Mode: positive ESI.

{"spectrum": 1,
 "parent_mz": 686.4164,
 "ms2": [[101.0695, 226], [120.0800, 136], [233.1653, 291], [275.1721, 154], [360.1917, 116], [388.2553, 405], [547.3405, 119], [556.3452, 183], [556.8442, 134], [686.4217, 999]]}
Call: Fragments with one fitting formula: 101.0695 C4H9N2O+. RT = 399 s

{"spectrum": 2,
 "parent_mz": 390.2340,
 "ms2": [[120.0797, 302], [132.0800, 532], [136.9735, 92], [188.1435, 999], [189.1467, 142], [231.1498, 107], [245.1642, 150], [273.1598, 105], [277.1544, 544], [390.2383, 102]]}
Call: Tentative composition C21H32N3O4+. Estimated probability 0.78. RT = 417 s.
Peak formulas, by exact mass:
  m/z 132.0800 C9H10N+
  m/z 188.1435 C13H18N+
  m/z 231.1498 C14H19N2O+
  m/z 245.1642 C15H21N2O+
  m/z 273.1598 C16H21N2O2+
  m/z 390.2383 C21H32N3O4+ precursor

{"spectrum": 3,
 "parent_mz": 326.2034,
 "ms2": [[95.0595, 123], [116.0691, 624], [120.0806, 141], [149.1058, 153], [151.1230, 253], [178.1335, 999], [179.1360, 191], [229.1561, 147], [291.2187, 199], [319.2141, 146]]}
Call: Likely formula C16H27N3O4 ([M+H]+, ion C16H28N3O4+). Estimated probability 0.75. RT = 364 s.
Peak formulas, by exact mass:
  m/z 95.0595 C5H7N2+
  m/z 116.0691 C5H10NO2+
  m/z 149.1058 C9H13N2+
  m/z 151.1230 C9H15N2+
  m/z 178.1335 C10H16N3+

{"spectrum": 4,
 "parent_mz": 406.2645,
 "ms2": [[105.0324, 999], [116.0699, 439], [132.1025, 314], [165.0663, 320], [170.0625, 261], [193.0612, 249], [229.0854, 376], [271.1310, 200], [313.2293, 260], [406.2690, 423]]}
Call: Fragments with one fitting formula: 116.0699 C5H10NO2+. RT = 374 s

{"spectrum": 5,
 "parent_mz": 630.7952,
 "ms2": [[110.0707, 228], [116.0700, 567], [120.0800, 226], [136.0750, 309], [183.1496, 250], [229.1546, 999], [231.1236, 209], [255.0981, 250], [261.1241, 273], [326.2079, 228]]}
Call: Fragments with one fitting formula: 116.0700 C5H10NO2+. RT = 372 s

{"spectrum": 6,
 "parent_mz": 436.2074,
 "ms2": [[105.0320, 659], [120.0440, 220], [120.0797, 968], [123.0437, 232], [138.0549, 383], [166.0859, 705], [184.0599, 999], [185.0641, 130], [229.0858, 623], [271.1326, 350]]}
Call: Formula candidates: C26H30NO5+ (94% of fragment height); C21H30N3O7+ (100% of fragment height). If C26H30NO5+: peaks explained: 271.1326 C17H19O3+, 229.0858 C14H13O3+, 184.0599 C8H10NO4+, 166.0859 C9H12NO2+, 138.0549 C7H8NO2+, 123.0437 C7H7O2+, 120.0440 C7H6NO+, 105.0320 C7H5O+. RT = 408 s

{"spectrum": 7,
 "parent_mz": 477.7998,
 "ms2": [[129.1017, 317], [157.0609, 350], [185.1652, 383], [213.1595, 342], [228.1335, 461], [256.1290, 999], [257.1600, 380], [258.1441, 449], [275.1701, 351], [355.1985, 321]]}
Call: No annotation. RT = 377 s

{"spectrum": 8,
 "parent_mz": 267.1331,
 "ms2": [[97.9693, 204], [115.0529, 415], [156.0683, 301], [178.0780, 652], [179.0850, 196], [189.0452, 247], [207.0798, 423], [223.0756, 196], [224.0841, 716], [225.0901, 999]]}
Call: Likely calcium adduct ion: CaC9H25NO5+. Estimated probability 0.60. RT = 407 s

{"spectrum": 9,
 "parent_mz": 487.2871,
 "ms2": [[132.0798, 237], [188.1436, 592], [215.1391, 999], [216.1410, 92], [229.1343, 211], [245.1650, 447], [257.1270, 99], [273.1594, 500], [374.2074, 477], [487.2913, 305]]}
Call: Likely formula C26H38N4O5 ([M+H]+, ion C26H39N4O5+). Estimated probability 0.77. RT = 387 s.
Peak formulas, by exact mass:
  m/z 132.0798 C9H10N+
  m/z 188.1436 C13H18N+
  m/z 215.1391 C10H19N2O3+
  m/z 229.1343 C14H17N2O+
  m/z 245.1650 C15H21N2O+
  m/z 257.1270 C15H17N2O2+
  m/z 273.1594 C16H21N2O2+
  m/z 487.2913 C26H39N4O5+ precursor

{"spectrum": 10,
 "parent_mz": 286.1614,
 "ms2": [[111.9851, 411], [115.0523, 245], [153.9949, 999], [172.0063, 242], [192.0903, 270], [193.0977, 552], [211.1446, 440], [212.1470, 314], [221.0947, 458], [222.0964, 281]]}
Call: Tentative composition C14H24NO5+. This scan alone may not settle the call. Much of the strong signal is not assigned to this ion. RT = 409 s

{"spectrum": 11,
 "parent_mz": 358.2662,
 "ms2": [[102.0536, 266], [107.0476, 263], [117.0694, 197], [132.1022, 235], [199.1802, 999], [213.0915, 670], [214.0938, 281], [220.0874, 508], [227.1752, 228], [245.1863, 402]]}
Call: Likely formula C18H35N3O4 ([M+H]+, ion C18H36N3O4+). This scan alone may not settle the call. Estimated probability 0.89. RT = 401 s.
Ranked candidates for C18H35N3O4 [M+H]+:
  14% Leu-leu-leu, CC(C)CC(N)C(=O)NC(CC(C)C)C(=O)NC(CC(C)C)C(=O)O
  3% Ile-Ile-Ile, CCC(C)C(N)C(=O)NC(C(=O)NC(C(=O)O)C(C)CC)C(C)CC
  83% something else
Peak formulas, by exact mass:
  m/z 102.0536 C4H8NO2+
  m/z 107.0476 C7H7O+
  m/z 117.0694 C9H9+
  m/z 132.1022 C6H14NO2+
  m/z 199.1802 C11H23N2O+
  m/z 227.1752 C12H23N2O2+

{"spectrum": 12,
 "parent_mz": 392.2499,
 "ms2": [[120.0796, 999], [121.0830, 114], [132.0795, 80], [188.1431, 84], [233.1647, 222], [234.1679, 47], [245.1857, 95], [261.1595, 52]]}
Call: [M+H]+ of C21H33N3O4; a weak lead is Phe-Leu-Ile, CCC(C)C(NC(=O)C(CC(C)C)NC(=O)C(N)Cc1ccccc1)C(=O)O or something close to it. Class: Polypeptides. Estimated probability 0.51. RT = 413 s.
Ranked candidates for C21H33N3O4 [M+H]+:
  7% Phe-Leu-Ile, CCC(C)C(NC(=O)C(CC(C)C)NC(=O)C(N)Cc1ccccc1)C(=O)O
  4% Phe-Leu-Leu, CC(C)CC(NC(=O)C(CC(C)C)NC(=O)C(N)Cc1ccccc1)C(=O)O
  4% Phe-Ile-Ile, CCC(C)C(NC(=O)C(NC(=O)C(N)Cc1ccccc1)C(C)CC)C(=O)O
  85% something else
Peak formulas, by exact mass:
  m/z 132.0795 C9H10N+
  m/z 188.1431 C13H18N+
  m/z 233.1647 C14H21N2O+

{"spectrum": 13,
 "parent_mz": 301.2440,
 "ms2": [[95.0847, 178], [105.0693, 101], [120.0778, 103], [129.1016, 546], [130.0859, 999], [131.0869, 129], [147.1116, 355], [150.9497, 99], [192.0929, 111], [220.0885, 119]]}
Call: Likely formula C16H32N2O3 ([M+H]+, ion C16H33N2O3+). This scan alone may not settle the call. Estimated probability 0.76. RT = 412 s.
Ranked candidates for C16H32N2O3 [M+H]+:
  26% Lys-C10:0, CCCCCCCCCC(=O)NC(CCCCN)C(=O)O
  74% something else
Peak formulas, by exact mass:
  m/z 95.0847 C7H11+
  m/z 105.0693 C8H9+
  m/z 129.1016 C6H13N2O+
  m/z 130.0859 C6H12NO2+
  m/z 147.1116 C6H15N2O2+

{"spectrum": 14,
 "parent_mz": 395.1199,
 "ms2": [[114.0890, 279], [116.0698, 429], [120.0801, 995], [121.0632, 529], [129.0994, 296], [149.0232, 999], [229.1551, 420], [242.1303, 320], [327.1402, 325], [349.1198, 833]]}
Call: Fragments with one fitting formula: 116.0698 C5H10NO2+. Formula candidates: C14H24N2O9P+ (96% of fragment height). RT = 375 s

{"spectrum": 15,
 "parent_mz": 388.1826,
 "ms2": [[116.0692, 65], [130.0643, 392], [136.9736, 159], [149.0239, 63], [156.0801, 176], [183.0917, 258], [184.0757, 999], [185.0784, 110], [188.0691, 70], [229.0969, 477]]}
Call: Fragments with one fitting formula: 116.0692 C5H10NO2+. Formula candidates: C20H26N3O5+ (94% of fragment height). RT = 379 s

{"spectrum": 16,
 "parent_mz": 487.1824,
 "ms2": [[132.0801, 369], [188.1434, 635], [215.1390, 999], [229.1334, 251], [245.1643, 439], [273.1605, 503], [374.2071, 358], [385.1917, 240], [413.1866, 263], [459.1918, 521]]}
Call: Tentative composition C28H27N2O6+. The call may need more than this one scan. Estimated probability 0.52. RT = 388 s.
Peak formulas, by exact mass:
  m/z 132.0801 C9H10N+
  m/z 188.1434 C13H18N+
  m/z 229.1334 C14H17N2O+
  m/z 385.1917 C25H25N2O2+
  m/z 413.1866 C26H25N2O3+ loss of C2H2O3
  m/z 459.1918 C27H27N2O5+ loss of CO

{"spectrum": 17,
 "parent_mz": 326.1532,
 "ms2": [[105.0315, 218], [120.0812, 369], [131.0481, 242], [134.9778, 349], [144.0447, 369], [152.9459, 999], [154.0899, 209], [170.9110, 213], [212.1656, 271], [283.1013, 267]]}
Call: Likely formula C14H25NO6 ([M+Na]+, ion C14H25NNaO6+). Class: Carboxylic acids and derivatives. Another ion of the same compound would help confirm this. Estimated probability 0.83. RT = 408 s.
Peak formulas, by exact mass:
  m/z 131.0481 C9H7O+
  m/z 144.0447 C9H6NO+
  m/z 212.1656 C12H22NO2+

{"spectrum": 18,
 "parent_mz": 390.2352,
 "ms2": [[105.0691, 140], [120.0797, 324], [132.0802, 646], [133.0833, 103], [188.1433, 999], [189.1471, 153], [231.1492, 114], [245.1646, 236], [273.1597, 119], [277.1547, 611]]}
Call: Tentative composition C21H32N3O4+. Estimated probability 0.78. RT = 393 s.
Peak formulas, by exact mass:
  m/z 105.0691 C8H9+
  m/z 132.0802 C9H10N+
  m/z 188.1433 C13H18N+
  m/z 231.1492 C14H19N2O+
  m/z 245.1646 C15H21N2O+
  m/z 273.1597 C16H21N2O2+

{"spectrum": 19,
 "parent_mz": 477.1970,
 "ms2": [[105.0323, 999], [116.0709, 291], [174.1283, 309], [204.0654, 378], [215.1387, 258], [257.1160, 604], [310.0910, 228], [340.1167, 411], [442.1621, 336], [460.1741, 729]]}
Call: Likely formula C27H28N2O6 ([M+H]+, ion C27H29N2O6+). Estimated probability 0.76. RT = 386 s.
Peak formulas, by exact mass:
  m/z 105.0323 C7H5O+
  m/z 116.0709 C5H10NO2+
  m/z 174.1283 C12H16N+
  m/z 204.0654 C11H10NO3+
  m/z 215.1387 C10H19N2O3+
  m/z 257.1160 C16H17O3+
  m/z 340.1167 C19H18NO5+
  m/z 442.1621 C27H24NO5+ loss of H2O + NH3
  m/z 460.1741 C27H26NO6+ loss of NH3

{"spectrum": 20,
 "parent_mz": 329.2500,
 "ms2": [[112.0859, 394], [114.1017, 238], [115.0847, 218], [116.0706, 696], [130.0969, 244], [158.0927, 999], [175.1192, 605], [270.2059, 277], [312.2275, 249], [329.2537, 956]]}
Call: [M+H]+ of C16H32N4O3; a weak lead is C10:0 N-Acyl Arginine, CCCCCCCCCC(=O)NC(CCCNC(=N)N)C(=O)O or something close to it. The candidate was generated in silico. Class: Carboxylic acids and derivatives. Estimated probability 0.74. RT = 417 s.
Ranked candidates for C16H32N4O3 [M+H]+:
  74% C10:0 N-Acyl Arginine, CCCCCCCCCC(=O)NC(CCCNC(=N)N)C(=O)O (in silico)
  26% something else
Peak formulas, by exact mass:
  m/z 112.0859 C5H10N3+
  m/z 114.1017 C5H12N3+
  m/z 115.0847 C5H11N2O+
  m/z 116.0706 C5H10NO2+
  m/z 130.0969 C5H12N3O+
  m/z 270.2059 C15H28NO3+ loss of CH5N3
  m/z 312.2275 C16H30N3O3+ loss of NH3
  m/z 329.2537 C16H33N4O3+ precursor

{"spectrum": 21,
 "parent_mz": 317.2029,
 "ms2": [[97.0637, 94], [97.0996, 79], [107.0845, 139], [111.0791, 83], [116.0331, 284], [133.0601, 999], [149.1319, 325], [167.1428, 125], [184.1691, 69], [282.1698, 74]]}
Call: Fragments with one fitting formula: 116.0331 C4H6NO3+, 97.0996 C7H13+. Formula candidates: C15H29N2O5+ (91% of fragment height). RT = 422 s

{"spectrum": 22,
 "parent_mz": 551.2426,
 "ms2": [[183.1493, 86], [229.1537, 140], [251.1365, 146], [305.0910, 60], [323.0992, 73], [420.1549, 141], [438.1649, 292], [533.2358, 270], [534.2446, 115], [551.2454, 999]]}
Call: Precursor loses H2O to 533.2358. Formula candidates: C23H39N2O13+ (100% of fragment height). RT = 402 s

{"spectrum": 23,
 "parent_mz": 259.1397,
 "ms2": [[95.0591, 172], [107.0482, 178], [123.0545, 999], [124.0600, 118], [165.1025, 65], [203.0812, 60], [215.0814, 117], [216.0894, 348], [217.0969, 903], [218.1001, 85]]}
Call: [M+H]+ of C15H18N2O2; best candidate, uncertain: lumizinone A, CC(C)Cc1ncc(Cc2ccc(O)cc2)[nH]c1=O. This scan alone may not settle the call. Estimated probability 0.56. RT = 368 s.
Ranked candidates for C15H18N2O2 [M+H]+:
  56% lumizinone A, CC(C)Cc1ncc(Cc2ccc(O)cc2)[nH]c1=O
  44% something else
Peak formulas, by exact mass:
  m/z 95.0591 C5H7N2+
  m/z 107.0482 C7H7O+
  m/z 123.0545 C6H7N2O+
  m/z 165.1025 C9H13N2O+ loss of C6H6O
  m/z 203.0812 C11H11N2O2+ loss of C4H8
  m/z 215.0814 C12H11N2O2+ loss of C3H8
  m/z 217.0969 C12H13N2O2+ loss of C3H6

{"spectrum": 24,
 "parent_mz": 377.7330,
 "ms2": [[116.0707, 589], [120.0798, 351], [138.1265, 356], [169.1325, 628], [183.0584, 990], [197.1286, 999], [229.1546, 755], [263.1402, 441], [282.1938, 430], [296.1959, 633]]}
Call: Fragments with one fitting formula: 116.0707 C5H10NO2+. RT = 366 s

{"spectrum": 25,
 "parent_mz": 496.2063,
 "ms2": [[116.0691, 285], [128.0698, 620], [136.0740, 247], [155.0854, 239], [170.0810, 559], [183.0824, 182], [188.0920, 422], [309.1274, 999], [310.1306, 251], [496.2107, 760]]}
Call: Fragments with one fitting formula: 116.0691 C5H10NO2+. RT = 400 s

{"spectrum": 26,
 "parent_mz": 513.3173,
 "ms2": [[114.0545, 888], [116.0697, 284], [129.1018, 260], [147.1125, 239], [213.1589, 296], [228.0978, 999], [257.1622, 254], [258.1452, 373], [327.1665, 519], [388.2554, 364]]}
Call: Fragments with one fitting formula: 116.0697 C5H10NO2+. RT = 375 s

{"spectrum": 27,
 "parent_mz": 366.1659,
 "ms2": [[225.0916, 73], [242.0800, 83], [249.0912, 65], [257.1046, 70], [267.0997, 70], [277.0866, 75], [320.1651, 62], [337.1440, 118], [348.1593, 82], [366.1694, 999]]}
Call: Tentative composition C22H24NO4+. This scan alone may not settle the call. Estimated probability 0.76. RT = 404 s.
Peak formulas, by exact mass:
  m/z 225.0916 C15H13O2+
  m/z 242.0800 C14H12NO3+
  m/z 249.0912 C17H13O2+
  m/z 267.0997 C17H15O3+ loss of C5H9NO
  m/z 320.1651 C21H22NO2+ loss of CH2O2
  m/z 337.1440 C21H21O4+ loss of CH3N
  m/z 348.1593 C22H22NO3+ loss of H2O
  m/z 366.1694 C22H24NO4+ precursor

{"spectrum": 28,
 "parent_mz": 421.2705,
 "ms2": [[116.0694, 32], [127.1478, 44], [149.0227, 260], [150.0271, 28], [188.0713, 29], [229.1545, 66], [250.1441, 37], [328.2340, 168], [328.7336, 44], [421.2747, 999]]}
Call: Fragments with one fitting formula: 127.1478 C9H19+, 116.0694 C5H10NO2+. RT = 368 s

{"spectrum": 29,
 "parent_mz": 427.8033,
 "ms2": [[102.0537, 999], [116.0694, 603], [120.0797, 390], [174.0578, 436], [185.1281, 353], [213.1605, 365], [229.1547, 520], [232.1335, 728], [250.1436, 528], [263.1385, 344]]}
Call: Fragments with one fitting formula: 116.0694 C5H10NO2+, 102.0537 C4H8NO2+. RT = 370 s

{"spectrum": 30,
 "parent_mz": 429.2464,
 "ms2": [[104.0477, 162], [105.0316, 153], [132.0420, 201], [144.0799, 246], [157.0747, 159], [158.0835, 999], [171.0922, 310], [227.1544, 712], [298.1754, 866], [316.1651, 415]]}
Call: Likely formula C23H32N4O4 ([M+H]+, ion C23H33N4O4+). This scan alone may not settle the call. Estimated probability 0.77. RT = 396 s.
Peak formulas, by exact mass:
  m/z 104.0477 C7H6N+
  m/z 144.0799 C10H10N+
  m/z 157.0747 C10H9N2+
  m/z 171.0922 C11H11N2+
  m/z 227.1544 C15H19N2+

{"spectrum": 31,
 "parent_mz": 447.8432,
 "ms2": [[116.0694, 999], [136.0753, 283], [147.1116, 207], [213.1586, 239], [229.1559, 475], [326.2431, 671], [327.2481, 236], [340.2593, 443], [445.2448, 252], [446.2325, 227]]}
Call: Fragments with one fitting formula: 116.0694 C5H10NO2+. RT = 370 s

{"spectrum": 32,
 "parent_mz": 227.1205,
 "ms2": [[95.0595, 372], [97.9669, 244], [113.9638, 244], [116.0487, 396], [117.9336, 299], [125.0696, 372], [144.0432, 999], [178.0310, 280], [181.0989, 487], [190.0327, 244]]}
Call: Unassigned. RT = 414 s

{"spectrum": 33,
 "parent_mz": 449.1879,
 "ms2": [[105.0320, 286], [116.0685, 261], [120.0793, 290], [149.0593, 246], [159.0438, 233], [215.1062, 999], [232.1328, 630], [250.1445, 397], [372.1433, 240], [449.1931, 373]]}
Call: Tentative composition C22H29N2O8+. Estimated probability 0.58. RT = 395 s.
Ranked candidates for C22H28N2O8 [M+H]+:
  21% CC(=O)NC1CC(=O)OC1C(O)C(=O)NC(CC(C)C)C1Cc2cccc(O)c2C(=O)O1
  79% something else
Peak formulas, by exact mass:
  m/z 105.0320 C7H5O+
  m/z 116.0685 C5H10NO2+
  m/z 149.0593 C9H9O2+
  m/z 159.0438 C10H7O2+
  m/z 215.1062 C14H15O2+
  m/z 232.1328 C14H18NO2+
  m/z 372.1433 C20H22NO6+ loss of C2H7NO2
  m/z 449.1931 C22H29N2O8+ precursor

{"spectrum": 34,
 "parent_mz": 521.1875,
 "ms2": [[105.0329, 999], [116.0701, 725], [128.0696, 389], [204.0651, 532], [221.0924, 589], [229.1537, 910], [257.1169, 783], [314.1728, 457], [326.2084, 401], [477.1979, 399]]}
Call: Precursor loses CO2 to 477.1979. Fragments with one fitting formula: 116.0701 C5H10NO2+. RT = 365 s

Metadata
Organism or sample type: Photorhabdus or Xenorhabdus
Acquired on: impact
Preparation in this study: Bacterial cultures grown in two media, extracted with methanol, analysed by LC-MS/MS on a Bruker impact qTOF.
Material: bacterial culture extract
Extract: methanol
Method: Bruker impact qTOF LC-MS/MS
Project: PhotoXeno Thai screen
Tags: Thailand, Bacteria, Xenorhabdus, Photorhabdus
